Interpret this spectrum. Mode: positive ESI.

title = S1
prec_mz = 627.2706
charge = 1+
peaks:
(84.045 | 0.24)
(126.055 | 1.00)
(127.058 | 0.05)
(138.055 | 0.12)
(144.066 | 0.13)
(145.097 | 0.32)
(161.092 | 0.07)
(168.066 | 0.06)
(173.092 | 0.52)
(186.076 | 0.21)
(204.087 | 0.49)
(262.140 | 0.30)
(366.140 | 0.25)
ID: Small ions: 173.092 C7H13N2O3+, 168.066 C8H10NO3+, 161.092 C6H13N2O3+, 145.097 C6H13N2O2+, 144.066 C6H10NO3+, 138.055 C7H8NO2+, 126.055 C6H8NO2+, 84.045 C4H6NO+. Candidate ion formulas, none certain: C24H43N4O15+ (91% of fragment height). Observed at 0.9 min.

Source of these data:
Species: Micrurus mipartitus multifasciatus
Mass spectrometer: Q Exactive
Preparation in this study: Venom analysed by top-down LC-MS/MS on a Q Exactive, either native or after disulfide reduction.
Treatment: native (no reduction)
Material: venom
Title: Micrurus Top-down Venom Proteomics
Keywords: Micrurus, Snake Venom, Top-down Proteomics, Top-down Venomics
Accession: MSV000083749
